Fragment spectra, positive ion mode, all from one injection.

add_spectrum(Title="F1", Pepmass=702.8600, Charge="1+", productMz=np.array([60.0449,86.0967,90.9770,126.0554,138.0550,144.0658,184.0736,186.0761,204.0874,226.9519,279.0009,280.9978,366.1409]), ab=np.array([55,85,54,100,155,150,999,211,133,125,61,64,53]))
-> Fragments with one fitting formula: 144.0658 C6H10NO3+, 138.0550 C7H8NO2+, 126.0554 C6H8NO2+, 86.0967 C5H12N+, 60.0449 C2H6NO+. No formula scored well. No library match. Retention time: 11.8 min.

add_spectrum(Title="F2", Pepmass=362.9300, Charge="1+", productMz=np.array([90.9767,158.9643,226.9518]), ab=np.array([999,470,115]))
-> Likely salt cluster ion: C2H9O10SNa6+. (p = 0.97). Retention time: 11.8 min.

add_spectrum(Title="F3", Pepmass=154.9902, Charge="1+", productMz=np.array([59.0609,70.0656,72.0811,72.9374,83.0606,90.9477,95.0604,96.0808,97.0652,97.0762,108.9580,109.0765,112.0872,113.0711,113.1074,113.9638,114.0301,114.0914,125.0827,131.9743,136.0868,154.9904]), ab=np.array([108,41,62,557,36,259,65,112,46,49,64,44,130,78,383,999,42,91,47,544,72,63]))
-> Likely iron adduct ion: FeC4H7N2O+. (p = 0.94). Retention time: 11.8 min.

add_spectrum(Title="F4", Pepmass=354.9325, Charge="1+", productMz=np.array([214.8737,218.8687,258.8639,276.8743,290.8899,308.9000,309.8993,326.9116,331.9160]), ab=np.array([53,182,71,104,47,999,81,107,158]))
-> Reads as inorganic or metal-containing ion. (p = 0.80). Retention time: 11.8 min.

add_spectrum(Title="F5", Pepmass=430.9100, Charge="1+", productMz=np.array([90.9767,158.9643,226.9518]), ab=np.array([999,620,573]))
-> Reads as inorganic or metal-containing ion. (p = 0.80). Retention time: 11.8 min.

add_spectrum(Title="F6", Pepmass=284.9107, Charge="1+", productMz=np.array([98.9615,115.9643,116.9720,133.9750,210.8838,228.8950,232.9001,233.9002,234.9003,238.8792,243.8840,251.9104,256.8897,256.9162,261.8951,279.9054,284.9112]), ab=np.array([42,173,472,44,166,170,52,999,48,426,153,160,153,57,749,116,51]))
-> Reads as inorganic or metal-containing ion. (p = 0.80). Retention time: 11.8 min.

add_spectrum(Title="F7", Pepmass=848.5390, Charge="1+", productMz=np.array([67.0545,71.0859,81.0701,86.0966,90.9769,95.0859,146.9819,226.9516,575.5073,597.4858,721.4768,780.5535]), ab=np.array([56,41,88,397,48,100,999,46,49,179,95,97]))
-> Fragments with one fitting formula: 95.0859 C7H11+, 86.0966 C5H12N+, 81.0701 C6H9+, 67.0545 C5H7+. Often a marker: 86.0966 (leucine or isoleucine immonium); isomers are possible. No formula scored well. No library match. Retention time: 11.8 min.

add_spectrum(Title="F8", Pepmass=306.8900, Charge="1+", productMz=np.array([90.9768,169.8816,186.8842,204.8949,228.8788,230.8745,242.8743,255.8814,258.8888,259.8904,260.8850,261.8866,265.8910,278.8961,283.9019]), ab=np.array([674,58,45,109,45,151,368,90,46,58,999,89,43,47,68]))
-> Reads as inorganic or metal-containing ion. (p = 0.80). Retention time: 11.8 min.

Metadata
Species: Mus musculus
MS platform: Q Exactive
This injection: method: reverse phase C18, positive ESI, Q Exactive; material: colon; extract: methanol-water (1:1)
Title: ABX 3D Mouse Plates 1-16
